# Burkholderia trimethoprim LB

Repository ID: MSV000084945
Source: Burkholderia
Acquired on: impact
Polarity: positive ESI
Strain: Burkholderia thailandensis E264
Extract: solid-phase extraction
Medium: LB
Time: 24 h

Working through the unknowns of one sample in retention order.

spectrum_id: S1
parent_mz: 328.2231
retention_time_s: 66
peak 70.065 734 [C4H8N+]
peak 71.067 38
peak 72.080 131
peak 86.096 62 [C5H12N+]
peak 98.060 37
peak 110.071 29
peak 116.071 45 [C5H10NO2+]
peak 120.081 21
peak 129.103 28
peak 132.102 22
peak 169.135 97 [C9H17N2O+]
peak 183.150 72
peak 197.129 150 [C10H17N2O2+]
peak 201.103 25
peak 211.145 86 [C11H19N2O2+]
peak 215.140 170 [C10H19N2O3+]
peak 229.156 1000
peak 230.158 125
peak 326.207 35
peak 328.225 636 [C16H30N3O4+ (precursor)]
Tentatively Diprotin B, CC(C)CC(NC(=O)C1CCCN1C(=O)C(N)C(C)C)C(=O)O or a related isomer (C16H29N3O4, [M+H]+). Estimated probability 0.52.
Structure candidates for C16H29N3O4 [M+H]+, most likely first: Diprotin B, CC(C)CC(NC(=O)C1CCCN1C(=O)C(N)C(C)C)C(=O)O 0.30; CCC(C)C(NC(=O)C1CCCN1C(=O)C(N)C(C)C)C(=O)O 0.11; other 0.59

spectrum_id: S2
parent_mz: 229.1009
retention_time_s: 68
peak 70.064 126 [C4H8N+]
peak 84.044 39
peak 84.080 40
peak 85.040 14
peak 86.096 54 [C5H12N+]
peak 97.076 15
peak 113.108 14
peak 116.071 80 [C5H10NO2+]
peak 125.071 300 [C6H9N2O+]
peak 126.075 15
peak 129.103 18
peak 141.103 17
peak 153.103 53 [C8H13N2O+]
peak 169.096 15
peak 181.098 1000 [C9H13N2O2+]
peak 182.101 104
peak 211.109 33
peak 229.101 78 [C10H17N2O2S+ (precursor)]
Tentatively cyclo(methionylpropyl), CSCCC1NC(=O)C2CCCN2C1=O or a related isomer (C10H16N2O2S, [M+H]+). Estimated probability 0.59.
Structure candidates for C10H16N2O2S [M+H]+, most likely first: cyclo(methionylpropyl), CSCCC1NC(=O)C2CCCN2C1=O 0.59; other 0.41

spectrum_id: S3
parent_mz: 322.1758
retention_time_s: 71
peak 70.064 17
peak 72.080 228
peak 84.959 35
peak 86.096 19
peak 98.975 11
peak 103.055 29
peak 110.071 17
peak 120.081 1000
peak 121.084 86
peak 219.149 350 [C13H19N2O+]
peak 220.153 51
peak 223.108 286 [C11H15N2O3+]
peak 224.112 33
peak 235.077 10
peak 247.144 183 [C14H19N2O2+]
peak 248.146 31
peak 281.079 18
peak 299.092 17
peak 322.176 50 [C16H24N3O4+ (precursor)]
[M+H]+ of C16H23N3O4; probably Val-Phe-Gly, CC(C)C(N)C(=O)NC(Cc1ccccc1)C(=O)NCC(=O)O or a near isomer. Estimated probability 0.78.
Structure candidates for C16H23N3O4 [M+H]+, most likely first: Val-Phe-Gly, CC(C)C(N)C(=O)NC(Cc1ccccc1)C(=O)NCC(=O)O 0.78; other 0.22

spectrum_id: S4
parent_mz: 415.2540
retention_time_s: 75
peak 70.064 590
peak 72.080 88 [C4H10N+]
peak 84.081 21
peak 86.096 174 [C5H12N+]
peak 98.060 45 [C5H8NO+]
peak 110.071 37 [C5H8N3+]
peak 127.087 33 [C6H11N2O+]
peak 129.103 27 [C6H13N2O+]
peak 169.135 114 [C9H17N2O+]
peak 183.150 416
peak 184.153 41
peak 197.129 250 [C10H17N2O2+]
peak 211.145 99 [C11H19N2O2+]
peak 219.111 233
peak 219.134 107 [C9H19N2O4+]
peak 220.117 27
peak 229.155 67
peak 310.214 106 [C16H28N3O3+]
peak 316.188 300 [C14H26N3O5+]
peak 317.191 45
peak 396.223 24
peak 415.256 1000 [C19H35N4O6+ (precursor)]
Likely formula C19H34N4O6 ([M+H]+, ion C19H35N4O6+). Estimated probability 0.98.
Structure candidates for C19H34N4O6 [M+H]+, most likely first: CC(C)CC(NC(=O)C1CCCN1C(=O)C(N)C(C)C)C(=O)NC(CO)C(=O)O (in silico) 0.08; CCC(C)C(NC(=O)C1CCCN1C(=O)C(N)C(C)C)C(=O)NC(CO)C(=O)O (in silico) 0.06; other 0.86

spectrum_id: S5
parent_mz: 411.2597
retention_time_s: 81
peak 70.064 179
peak 72.080 67 [C4H10N+]
peak 116.071 119 [C5H10NO2+]
peak 171.150 45 [C9H19N2O+]
peak 199.144 27
peak 213.124 1000 [C10H17N2O3+]
peak 214.127 108
peak 215.133 10
peak 411.260 21 [C20H35N4O5+ (precursor)]
[M+H]+ of C20H34N4O5; probably CC(C)C(N)C(=O)NC(C(=O)N1CCCC1C(=O)N1CCCC1C(=O)O)C(C)C or a near isomer. Class: Polypeptides. Estimated probability 0.76.
Structure candidates for C20H34N4O5 [M+H]+, most likely first: CC(C)C(N)C(=O)NC(C(=O)N1CCCC1C(=O)N1CCCC1C(=O)O)C(C)C 0.76; other 0.24

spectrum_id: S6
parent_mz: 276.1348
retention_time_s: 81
peak 70.064 150 [C4H8N+]
peak 84.044 320 [C4H6NO+]
peak 84.079 49
peak 86.096 96 [C5H12N+]
peak 103.054 52 [C8H7+]
peak 120.081 1000
peak 121.084 107
peak 130.051 62 [C5H8NO3+]
peak 147.092 349 [C9H11N2+]
peak 186.090 61
peak 211.143 60
peak 231.114 337 [C13H15N2O2+]
peak 232.115 64
peak 259.109 689 [C14H15N2O3+]
peak 260.112 118
[M+H]+ of C14H17N3O3; probably Cyclo(S-Phe-S-Gln), NC(=O)CCC1NC(=O)C(Cc2ccccc2)NC1=O or a near isomer. Estimated probability 0.70.
Structure candidates for C14H17N3O3 [M+H]+, most likely first: Cyclo(S-Phe-S-Gln), NC(=O)CCC1NC(=O)C(Cc2ccccc2)NC1=O 0.70; other 0.30

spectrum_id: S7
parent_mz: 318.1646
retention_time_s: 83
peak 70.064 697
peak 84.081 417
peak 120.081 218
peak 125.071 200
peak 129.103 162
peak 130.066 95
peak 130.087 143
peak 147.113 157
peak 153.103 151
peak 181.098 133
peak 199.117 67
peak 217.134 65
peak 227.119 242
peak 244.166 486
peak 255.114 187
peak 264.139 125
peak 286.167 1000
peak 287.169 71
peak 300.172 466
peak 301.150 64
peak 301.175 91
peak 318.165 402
Low-mass fragments fit 153.103 C8H13N2O+, 130.087 C6H12NO2+, 130.066 C9H8N+, 129.103 C6H13N2O+, 84.081 C5H10N+.

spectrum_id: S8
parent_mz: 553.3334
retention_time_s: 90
peak 70.064 297 [C4H8N+]
peak 72.080 47
peak 86.096 92
peak 120.081 43
peak 126.056 59 [C6H8NO2+]
peak 130.051 61 [C5H8NO3+]
peak 147.077 344 [C5H11N2O3+]
peak 169.134 63 [C9H17N2O+]
peak 183.150 317
peak 211.145 274 [C11H19N2O2+]
peak 212.103 54 [C9H14N3O3+]
peak 212.147 40
peak 227.102 108 [C10H15N2O4+]
peak 229.155 104
peak 244.129 804 [C10H18N3O4+]
peak 245.132 83
peak 276.135 67 [C14H18N3O3+]
peak 343.197 45 [C15H27N4O5+]
peak 553.333 1000 [C26H45N6O7+ (precursor)]
Tentatively CC(C)CC(N)C(=O)N1CCCC1C(=O)NC(C(=O)N1CCCC1C(=O)NC(CCC(N)=O)C(=O)O)C(C)C or a related isomer (C26H44N6O7, [M+H]+). Estimated probability 0.53.
Structure candidates for C26H44N6O7 [M+H]+, most likely first: CC(C)CC(N)C(=O)N1CCCC1C(=O)NC(C(=O)N1CCCC1C(=O)NC(CCC(N)=O)C(=O)O)C(C)C 0.53; other 0.47

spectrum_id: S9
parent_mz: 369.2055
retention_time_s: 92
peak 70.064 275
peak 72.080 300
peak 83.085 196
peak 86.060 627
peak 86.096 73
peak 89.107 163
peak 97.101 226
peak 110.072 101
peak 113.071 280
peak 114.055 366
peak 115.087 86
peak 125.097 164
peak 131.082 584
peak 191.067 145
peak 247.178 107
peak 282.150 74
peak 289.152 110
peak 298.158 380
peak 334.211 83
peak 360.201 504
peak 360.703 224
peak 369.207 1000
Low-mass fragments fit 125.097 C8H13O+, 115.087 C5H11N2O+, 114.055 C5H8NO2+, 113.071 C5H9N2O+, 97.101 C7H13+, 89.107 C4H13N2+, 86.096 C5H12N+, 86.060 C4H8NO+, 83.085 C6H11+, 72.080 C4H10N+, 70.064 C4H8N+.

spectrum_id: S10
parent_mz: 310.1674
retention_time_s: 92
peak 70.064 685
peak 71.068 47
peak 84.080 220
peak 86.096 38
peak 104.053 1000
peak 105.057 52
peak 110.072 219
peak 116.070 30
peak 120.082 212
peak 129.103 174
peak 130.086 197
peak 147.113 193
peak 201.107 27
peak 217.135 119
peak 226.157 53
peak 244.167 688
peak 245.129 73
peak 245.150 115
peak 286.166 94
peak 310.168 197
The ion is C16H24NO5+. Possibly formed in the source.

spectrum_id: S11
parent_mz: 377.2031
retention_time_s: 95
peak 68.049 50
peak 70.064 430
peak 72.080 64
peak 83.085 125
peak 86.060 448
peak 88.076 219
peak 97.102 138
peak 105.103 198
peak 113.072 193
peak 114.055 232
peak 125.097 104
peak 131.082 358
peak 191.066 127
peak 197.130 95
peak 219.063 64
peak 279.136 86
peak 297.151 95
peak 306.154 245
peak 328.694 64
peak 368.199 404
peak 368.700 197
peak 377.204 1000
Low-mass fragments fit 125.097 C8H13O+, 114.055 C5H8NO2+, 113.072 C5H9N2O+, 105.103 C4H13N2O+, 97.102 C7H13+, 88.076 C4H10NO+, 86.060 C4H8NO+, 83.085 C6H11+, 72.080 C4H10N+, 70.064 C4H8N+.

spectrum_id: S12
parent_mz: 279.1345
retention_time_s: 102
peak 70.064 114 [C4H8N+]
peak 84.959 101
peak 86.096 85 [C5H12N+]
peak 120.081 43
peak 130.050 33
peak 147.093 1000 [C9H11N2+]
peak 148.095 94
peak 279.135 122 [C14H19N2O4+ (precursor)]
Likely alpha-ribazole, Cc1cc2ncn(C3OC(CO)C(O)C3O)c2cc1C (C14H18N2O4, [M+H]+). Estimated probability 0.81.
Structure candidates for C14H18N2O4 [M+H]+, most likely first: alpha-ribazole, Cc1cc2ncn(C3OC(CO)C(O)C3O)c2cc1C 0.81; other 0.19

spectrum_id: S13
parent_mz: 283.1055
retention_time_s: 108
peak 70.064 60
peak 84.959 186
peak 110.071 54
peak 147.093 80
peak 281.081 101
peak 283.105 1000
Ion formula probably C11H15N4O5+. Possibly formed in the source.

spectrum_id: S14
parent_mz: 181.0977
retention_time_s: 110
peak 70.064 119 [C4H8N+]
peak 125.072 277 [C6H9N2O+]
peak 127.124 60
peak 155.119 101
peak 181.099 1000 [C9H13N2O2+ (precursor)]
Ion formula probably C9H13N2O2+. Possibly formed in the source. Estimated probability 0.90.

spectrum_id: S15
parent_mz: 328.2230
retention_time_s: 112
peak 70.064 679 [C4H8N+]
peak 71.068 41
peak 72.080 93 [C4H10N+]
peak 84.080 20
peak 86.096 73 [C5H12N+]
peak 98.060 31
peak 116.071 91 [C5H10NO2+]
peak 132.102 34
peak 169.135 93 [C9H17N2O+]
peak 183.150 173
peak 184.154 29
peak 197.130 170 [C10H17N2O2+]
peak 198.131 23
peak 211.146 192 [C11H19N2O2+]
peak 212.149 41
peak 215.141 177 [C10H19N2O3+]
peak 229.156 1000
peak 230.160 124
peak 326.208 48
peak 328.224 625 [C16H30N3O4+ (precursor)]
Tentatively Diprotin B, CC(C)CC(NC(=O)C1CCCN1C(=O)C(N)C(C)C)C(=O)O or a related isomer (C16H29N3O4, [M+H]+). Estimated probability 0.52.
Structure candidates for C16H29N3O4 [M+H]+, most likely first: Diprotin B, CC(C)CC(NC(=O)C1CCCN1C(=O)C(N)C(C)C)C(=O)O 0.30; CCC(C)C(NC(=O)C1CCCN1C(=O)C(N)C(C)C)C(=O)O 0.11; other 0.59

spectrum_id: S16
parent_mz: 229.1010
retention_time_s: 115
peak 70.064 125 [C4H8N+]
peak 84.043 34
peak 125.071 299 [C6H9N2O+]
peak 153.103 44 [C8H13N2O+]
peak 181.098 1000 [C9H13N2O2+]
peak 182.101 98
peak 227.140 31
peak 229.102 76 [C10H17N2O2S+ (precursor)]
Tentatively cyclo(methionylpropyl), CSCCC1NC(=O)C2CCCN2C1=O or a related isomer (C10H16N2O2S, [M+H]+). Estimated probability 0.60.
Structure candidates for C10H16N2O2S [M+H]+, most likely first: cyclo(methionylpropyl), CSCCC1NC(=O)C2CCCN2C1=O 0.60; other 0.40

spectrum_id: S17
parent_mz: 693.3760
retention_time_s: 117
peak 72.080 88 [C4H10N+]
peak 86.060 131 [C4H8NO+]
peak 89.107 107 [C4H13N2+]
peak 113.071 67 [C5H9N2O+]
peak 114.056 35 [C5H8NO2+]
peak 131.082 129 [C5H11N2O2+]
peak 184.136 39
peak 187.181 40 [C10H23N2O+]
peak 218.114 29
peak 219.063 36
peak 229.157 88
peak 236.089 27
peak 244.095 36
peak 246.109 30
peak 247.177 160 [C10H23N4O3+]
peak 334.209 140 [C13H28N5O5+]
peak 335.213 26
peak 359.121 32
peak 360.178 26
peak 447.216 35 [C12H31N8O10+]
peak 465.231 110
peak 693.377 1000 [C28H53N8O12+ (precursor)]
Ion formula probably C28H53N8O12+. Estimated probability 0.74.

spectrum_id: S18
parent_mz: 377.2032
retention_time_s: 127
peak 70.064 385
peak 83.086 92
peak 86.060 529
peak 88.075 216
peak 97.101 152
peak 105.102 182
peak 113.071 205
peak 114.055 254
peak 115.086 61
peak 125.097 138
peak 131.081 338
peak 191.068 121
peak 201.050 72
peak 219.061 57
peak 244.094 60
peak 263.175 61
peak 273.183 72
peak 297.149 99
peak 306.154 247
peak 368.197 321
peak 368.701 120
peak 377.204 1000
Low-mass fragments fit 131.081 C5H11N2O2+, 125.097 C8H13O+, 115.086 C5H11N2O+, 114.055 C5H8NO2+, 113.071 C5H9N2O+, 105.102 C4H13N2O+, 97.101 C7H13+, 88.075 C4H10NO+, 86.060 C4H8NO+, 83.086 C6H11+.

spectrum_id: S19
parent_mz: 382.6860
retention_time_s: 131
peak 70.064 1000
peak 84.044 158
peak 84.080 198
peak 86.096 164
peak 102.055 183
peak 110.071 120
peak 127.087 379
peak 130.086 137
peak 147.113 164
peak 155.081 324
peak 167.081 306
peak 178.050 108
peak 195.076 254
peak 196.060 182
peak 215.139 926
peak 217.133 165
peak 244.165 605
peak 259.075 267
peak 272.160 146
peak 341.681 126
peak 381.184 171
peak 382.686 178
Low-mass fragments fit 147.113 C6H15N2O2+, 110.071 C5H8N3+, 102.055 C4H8NO2+, 86.096 C5H12N+, 84.080 C5H10N+, 84.044 C4H6NO+.

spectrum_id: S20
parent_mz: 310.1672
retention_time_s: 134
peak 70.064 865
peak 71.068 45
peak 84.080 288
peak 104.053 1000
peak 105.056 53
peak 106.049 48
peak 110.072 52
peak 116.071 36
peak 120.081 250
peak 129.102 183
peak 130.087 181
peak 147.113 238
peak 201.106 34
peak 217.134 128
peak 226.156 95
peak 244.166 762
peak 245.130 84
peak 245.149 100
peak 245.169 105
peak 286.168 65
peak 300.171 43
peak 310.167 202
The ion is C16H24NO5+. Possibly formed in the source.

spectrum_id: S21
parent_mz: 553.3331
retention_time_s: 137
peak 70.064 244
peak 72.080 45 [C4H10N+]
peak 86.096 70 [C5H12N+]
peak 98.060 28
peak 130.051 71
peak 147.077 356 [C5H11N2O3+]
peak 169.135 93
peak 183.151 234
peak 184.153 36
peak 197.130 46 [C10H17N2O2+]
peak 211.145 255 [C11H19N2O2+]
peak 212.104 45 [C9H14N3O3+]
peak 227.104 95
peak 229.155 56
peak 244.130 808 [C10H18N3O4+]
peak 245.134 65
peak 343.197 34 [C15H27N4O5+]
peak 553.334 1000 [C26H45N6O7+ (precursor)]
Tentatively CC(C)CC(N)C(=O)N1CCCC1C(=O)NC(C(=O)N1CCCC1C(=O)NC(CCC(N)=O)C(=O)O)C(C)C or a related isomer (C26H44N6O7, [M+H]+). Estimated probability 0.54.
Structure candidates for C26H44N6O7 [M+H]+, most likely first: CC(C)CC(N)C(=O)N1CCCC1C(=O)NC(C(=O)N1CCCC1C(=O)NC(CCC(N)=O)C(=O)O)C(C)C 0.54; other 0.46

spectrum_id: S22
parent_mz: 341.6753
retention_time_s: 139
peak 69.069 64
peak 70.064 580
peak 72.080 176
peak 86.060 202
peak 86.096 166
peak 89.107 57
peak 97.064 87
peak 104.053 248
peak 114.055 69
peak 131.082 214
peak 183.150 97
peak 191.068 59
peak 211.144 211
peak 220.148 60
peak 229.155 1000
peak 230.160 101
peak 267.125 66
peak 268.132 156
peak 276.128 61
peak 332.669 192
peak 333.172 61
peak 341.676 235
Low-mass fragments fit 114.055 C5H8NO2+, 89.107 C4H13N2+, 86.096 C5H12N+, 86.060 C4H8NO+, 72.080 C4H10N+, 69.069 C5H9+.
